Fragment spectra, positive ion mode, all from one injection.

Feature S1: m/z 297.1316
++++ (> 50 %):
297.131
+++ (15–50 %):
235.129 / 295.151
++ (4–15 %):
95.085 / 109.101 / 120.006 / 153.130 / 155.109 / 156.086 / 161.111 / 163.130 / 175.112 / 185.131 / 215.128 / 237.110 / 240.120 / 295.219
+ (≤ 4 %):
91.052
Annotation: Neutral losses: C2H4O2 to 237.110. The ion is C13H22NaO6+. A better scan would help confirm this. Retention 3.2 min.

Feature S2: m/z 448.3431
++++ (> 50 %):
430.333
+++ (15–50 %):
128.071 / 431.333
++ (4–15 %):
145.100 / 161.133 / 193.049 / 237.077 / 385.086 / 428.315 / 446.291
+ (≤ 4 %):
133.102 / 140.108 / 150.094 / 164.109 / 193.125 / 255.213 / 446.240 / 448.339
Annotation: Neutral losses: H2O to 430.333. The ion is C27H46NO4+. A better scan would help confirm this. (p = 0.96). Retention 3.2 min.

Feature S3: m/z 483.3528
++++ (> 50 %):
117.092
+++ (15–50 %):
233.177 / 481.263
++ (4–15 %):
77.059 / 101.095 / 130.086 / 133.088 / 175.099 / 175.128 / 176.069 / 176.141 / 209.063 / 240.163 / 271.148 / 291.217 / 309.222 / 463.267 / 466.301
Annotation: [M+H]+ of C24H50O9, probably PPG (8), CC(O)COC(C)COC(C)COC(C)COC(C)COC(C)COC(C)COC(C)CO. Class: Organooxygen compounds. (p = 0.82). Retention 3.2 min.
Candidates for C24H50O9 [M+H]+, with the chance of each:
  PPG (8), CC(O)COC(C)COC(C)COC(C)COC(C)COC(C)COC(C)COC(C)CO: 0.82
  CC(O)COC(C)COC(C)COC(C)COCC(C)OCC(C)OCC(C)OCC(C)O: 0.05
  not listed: 0.13

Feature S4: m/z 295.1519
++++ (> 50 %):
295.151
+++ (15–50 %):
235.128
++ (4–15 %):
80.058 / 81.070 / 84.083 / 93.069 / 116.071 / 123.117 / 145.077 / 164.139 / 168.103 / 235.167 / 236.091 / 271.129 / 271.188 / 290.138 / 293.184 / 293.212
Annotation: Low-mass fragments fit 145.077 C9H9N2+, 123.117 C9H15+, 116.071 C5H10NO2+, 81.070 C6H9+. Formula: undetermined. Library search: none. Retention 3.2 min.

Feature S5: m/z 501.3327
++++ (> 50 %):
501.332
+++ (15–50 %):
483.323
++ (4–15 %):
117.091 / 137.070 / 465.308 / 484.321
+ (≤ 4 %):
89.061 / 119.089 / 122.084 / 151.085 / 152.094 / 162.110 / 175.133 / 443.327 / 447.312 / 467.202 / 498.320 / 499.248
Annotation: Neutral losses: H2O to 483.323. Assigned ions: 483.323 C29H43N2O4+, 447.312 C27H43O5+, 175.133 C9H19O3+, 117.091 C6H13O2+. Ion formula probably C29H45N2O5+. (p = 0.73). Retention 3.2 min.

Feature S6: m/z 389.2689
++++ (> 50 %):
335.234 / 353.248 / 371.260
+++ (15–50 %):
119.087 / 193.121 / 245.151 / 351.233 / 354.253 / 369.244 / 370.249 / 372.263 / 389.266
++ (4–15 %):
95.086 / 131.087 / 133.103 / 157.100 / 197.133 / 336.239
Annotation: Neutral losses: H2O to 371.260, 2 H2O to 353.248. The ion is C24H37O4+. A better scan would help confirm this. Retention 3.2 min.

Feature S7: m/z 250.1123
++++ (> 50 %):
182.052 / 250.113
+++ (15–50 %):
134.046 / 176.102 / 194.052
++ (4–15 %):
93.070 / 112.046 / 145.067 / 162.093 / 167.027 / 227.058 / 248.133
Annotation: The ion is C11H16N5S+. A better scan would help confirm this. Retention 3.2 min.

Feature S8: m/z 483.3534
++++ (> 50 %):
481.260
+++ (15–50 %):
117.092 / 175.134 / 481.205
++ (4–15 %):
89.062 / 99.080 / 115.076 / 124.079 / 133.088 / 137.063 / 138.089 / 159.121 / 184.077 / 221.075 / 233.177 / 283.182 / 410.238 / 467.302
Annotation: Fragments: 175.134 C9H19O3+, 117.092 C6H13O2+, 115.076 C6H11O2+, 99.080 C6H11O+. Ion formula probably C24H51O9+. Retention 3.2 min.

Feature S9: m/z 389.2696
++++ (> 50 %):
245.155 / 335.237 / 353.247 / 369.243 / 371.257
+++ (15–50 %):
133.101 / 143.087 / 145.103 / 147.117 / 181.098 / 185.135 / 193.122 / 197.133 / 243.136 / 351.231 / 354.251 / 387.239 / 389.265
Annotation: Neutral losses: 3 H2O to 335.237. Main product ions: 353.247 C24H33O2+, 335.237 C24H31O+, 245.155 C16H21O2+, 197.133 C15H17+, 147.117 C11H15+, 145.103 C11H13+. Likely formula C24H36O4 ([M+H]+, ion C24H37O4+). Retention 3.2 min.

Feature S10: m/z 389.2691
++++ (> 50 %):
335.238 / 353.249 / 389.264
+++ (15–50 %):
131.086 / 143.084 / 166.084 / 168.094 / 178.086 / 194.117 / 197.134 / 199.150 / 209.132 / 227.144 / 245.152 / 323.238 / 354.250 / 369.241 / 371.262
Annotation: Neutral losses: 2 H2O to 353.249, 3 H2O to 335.238. Low-mass fragments fit 131.086 C10H11+. Formula: undetermined. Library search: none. Retention 3.2 min.

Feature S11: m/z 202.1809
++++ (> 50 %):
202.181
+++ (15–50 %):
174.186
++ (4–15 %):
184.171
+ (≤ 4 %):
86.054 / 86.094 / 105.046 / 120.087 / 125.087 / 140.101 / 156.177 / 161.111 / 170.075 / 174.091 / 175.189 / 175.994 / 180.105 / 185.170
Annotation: Neutral losses: H2O to 184.171, CO to 174.186. Likely formula C11H23NO2 ([M+H]+, ion C11H24NO2+). A better scan would help confirm this. (p = 0.82). Retention 3.3 min.

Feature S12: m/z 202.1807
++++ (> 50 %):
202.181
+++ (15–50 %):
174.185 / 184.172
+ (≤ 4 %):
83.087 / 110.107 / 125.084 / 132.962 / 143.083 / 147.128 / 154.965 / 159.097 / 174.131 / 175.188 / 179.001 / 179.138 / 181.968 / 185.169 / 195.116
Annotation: Neutral losses: CO to 174.185. Likely formula C11H23NO2 ([M+H]+, ion C11H24NO2+). A better scan would help confirm this. (p = 0.82). Retention 3.3 min.

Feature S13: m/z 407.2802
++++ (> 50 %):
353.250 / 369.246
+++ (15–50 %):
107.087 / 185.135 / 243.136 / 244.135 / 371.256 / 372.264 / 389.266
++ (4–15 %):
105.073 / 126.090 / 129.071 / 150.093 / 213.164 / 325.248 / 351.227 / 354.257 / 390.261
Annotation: Neutral losses: 3 H2O to 353.250. Main product ions: 353.250 C24H33O2+, 107.087 C8H11+. Likely formula C24H38O5 ([M+H]+, ion C24H39O5+). Retention 3.3 min.

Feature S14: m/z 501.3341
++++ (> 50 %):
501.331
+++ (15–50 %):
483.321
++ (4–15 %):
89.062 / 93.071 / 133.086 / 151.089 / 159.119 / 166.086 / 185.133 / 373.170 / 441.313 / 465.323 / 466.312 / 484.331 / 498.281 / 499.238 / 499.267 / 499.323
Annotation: Neutral losses: C2H4O2 to 441.313. Ion formula probably C29H45N2O5+. A better scan would help confirm this. Retention 3.3 min.

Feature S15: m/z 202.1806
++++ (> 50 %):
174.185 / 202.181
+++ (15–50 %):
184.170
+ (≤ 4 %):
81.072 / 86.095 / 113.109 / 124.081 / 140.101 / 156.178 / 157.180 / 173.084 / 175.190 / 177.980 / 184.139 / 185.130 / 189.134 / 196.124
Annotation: Neutral losses: H2O to 184.170, CO to 174.185. Likely formula C11H23NO2 ([M+H]+, ion C11H24NO2+). A better scan would help confirm this. (p = 0.82). Retention 3.3 min.

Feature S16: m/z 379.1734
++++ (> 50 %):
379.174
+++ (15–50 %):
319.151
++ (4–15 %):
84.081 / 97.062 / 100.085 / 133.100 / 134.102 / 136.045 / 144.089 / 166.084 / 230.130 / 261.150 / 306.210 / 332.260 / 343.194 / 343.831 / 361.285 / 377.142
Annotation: Low-mass fragments fit 84.081 C5H10N+. Formula: undetermined. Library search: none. Retention 3.3 min.

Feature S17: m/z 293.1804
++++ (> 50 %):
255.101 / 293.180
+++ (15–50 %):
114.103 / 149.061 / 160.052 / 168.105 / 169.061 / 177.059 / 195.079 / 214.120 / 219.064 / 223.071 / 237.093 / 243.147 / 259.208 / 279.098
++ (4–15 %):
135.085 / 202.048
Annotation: Low-mass fragments fit 114.103 C5H12N3+. Formula: undetermined. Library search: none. Retention 3.3 min.

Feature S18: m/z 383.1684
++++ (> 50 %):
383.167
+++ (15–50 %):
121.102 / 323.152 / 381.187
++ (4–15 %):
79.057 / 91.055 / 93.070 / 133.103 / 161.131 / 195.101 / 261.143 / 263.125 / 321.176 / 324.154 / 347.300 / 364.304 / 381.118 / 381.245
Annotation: Ion formula probably C17H28NaO8+. Retention 3.3 min.

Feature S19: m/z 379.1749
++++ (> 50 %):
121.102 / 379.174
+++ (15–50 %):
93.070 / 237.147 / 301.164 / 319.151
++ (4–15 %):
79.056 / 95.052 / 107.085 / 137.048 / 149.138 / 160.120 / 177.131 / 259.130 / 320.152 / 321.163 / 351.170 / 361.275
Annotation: Ion formula probably C20H27O7+. Retention 3.3 min.

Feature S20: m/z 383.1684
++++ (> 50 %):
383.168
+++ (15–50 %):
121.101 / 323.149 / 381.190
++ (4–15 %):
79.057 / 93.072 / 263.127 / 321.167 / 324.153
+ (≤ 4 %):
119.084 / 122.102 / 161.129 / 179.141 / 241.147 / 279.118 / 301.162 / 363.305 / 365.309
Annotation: Neutral losses: C2H4O2 to 323.149. Likely formula C17H28O8 ([M+Na]+, ion C17H28NaO8+). Class: Carboxylic acids and derivatives. A better scan would help confirm this. (p = 0.93). Retention 3.3 min.
Candidates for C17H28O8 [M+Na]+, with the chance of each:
  4,6,8-triacetyloxynonan-2-yl acetate, CC(=O)OC(C)CC(CC(CC(C)OC(C)=O)OC(C)=O)OC(C)=O: 0.23
  [5-acetyloxy-3,3-bis(2-acetyloxyethyl)pentyl] acetate, CC(=O)OCCC(CCOC(C)=O)(CCOC(C)=O)CCOC(C)=O: 0.21
  [(2R,3R,4R,5S)-3,4,5-triacetyloxynonan-2-yl] acetate, CCCCC(OC(C)=O)C(OC(C)=O)C(OC(C)=O)C(C)OC(C)=O: 0.07
  not listed: 0.49

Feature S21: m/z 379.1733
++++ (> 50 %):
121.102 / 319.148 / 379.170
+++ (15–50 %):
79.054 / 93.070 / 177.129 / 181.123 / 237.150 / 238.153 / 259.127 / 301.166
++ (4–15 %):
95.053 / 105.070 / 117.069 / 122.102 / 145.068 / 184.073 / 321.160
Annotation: Low-mass fragments fit 121.102 C9H13+, 105.070 C8H9+, 93.070 C7H9+, 79.054 C6H7+. Formula: undetermined. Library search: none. Retention 3.3 min.

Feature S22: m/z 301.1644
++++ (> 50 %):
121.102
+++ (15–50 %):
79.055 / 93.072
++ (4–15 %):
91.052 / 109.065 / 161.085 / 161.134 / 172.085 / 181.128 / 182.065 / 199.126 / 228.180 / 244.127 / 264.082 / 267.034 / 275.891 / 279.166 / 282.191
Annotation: Neutral losses: C6H12O6 to 121.102. Ion formula probably C15H25O6+. (p = 0.83). Retention 3.3 min.

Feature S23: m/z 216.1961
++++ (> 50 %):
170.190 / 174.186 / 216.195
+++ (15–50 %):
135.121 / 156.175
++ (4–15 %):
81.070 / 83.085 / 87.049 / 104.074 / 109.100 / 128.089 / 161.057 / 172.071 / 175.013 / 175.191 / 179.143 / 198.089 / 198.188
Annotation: Neutral losses: C2H2O to 174.186, CH2O2 to 170.190, C2H4O2 to 156.175. Low-mass fragments fit 174.186 C10H24NO+, 156.175 C10H22N+, 83.085 C6H11+. Formula: undetermined. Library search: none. Retention 3.4 min.

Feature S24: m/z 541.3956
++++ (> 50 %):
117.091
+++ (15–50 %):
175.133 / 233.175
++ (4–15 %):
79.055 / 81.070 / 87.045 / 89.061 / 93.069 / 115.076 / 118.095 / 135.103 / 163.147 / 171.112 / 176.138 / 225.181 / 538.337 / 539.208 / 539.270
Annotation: [M+H]+ of C27H56O10, probably PPG (9), CC(O)COC(C)COC(C)COC(C)COC(C)COC(C)COC(C)COC(C)COC(C)CO. Class: Organooxygen compounds. (p = 0.85). Retention 3.4 min.
Candidates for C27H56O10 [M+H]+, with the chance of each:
  PPG (9), CC(O)COC(C)COC(C)COC(C)COC(C)COC(C)COC(C)COC(C)COC(C)CO: 0.85
  not listed: 0.15

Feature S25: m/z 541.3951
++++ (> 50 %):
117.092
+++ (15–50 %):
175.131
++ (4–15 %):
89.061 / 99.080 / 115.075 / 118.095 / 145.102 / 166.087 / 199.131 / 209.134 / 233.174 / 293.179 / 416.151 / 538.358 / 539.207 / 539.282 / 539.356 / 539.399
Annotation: Fragments: 145.102 C11H13+, 117.092 C6H13O2+, 99.080 C6H11O+, 89.061 C4H9O2+. [M+H]+ of C27H56O10, probably PPG (9), CC(O)COC(C)COC(C)COC(C)COC(C)COC(C)COC(C)COC(C)COC(C)CO. Class: Organooxygen compounds. (p = 0.85). Retention 3.4 min.
Candidates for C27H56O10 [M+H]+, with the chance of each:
  PPG (9), CC(O)COC(C)COC(C)COC(C)COC(C)COC(C)COC(C)COC(C)COC(C)CO: 0.85
  not listed: 0.15

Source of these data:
Organism or sample type: Homo sapiens
Acquired on: maXis
Preparation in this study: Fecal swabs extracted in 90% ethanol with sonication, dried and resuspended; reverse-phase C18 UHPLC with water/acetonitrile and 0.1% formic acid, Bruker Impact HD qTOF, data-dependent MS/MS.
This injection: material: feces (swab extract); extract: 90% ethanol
Study: AMG 500 09202016
Repository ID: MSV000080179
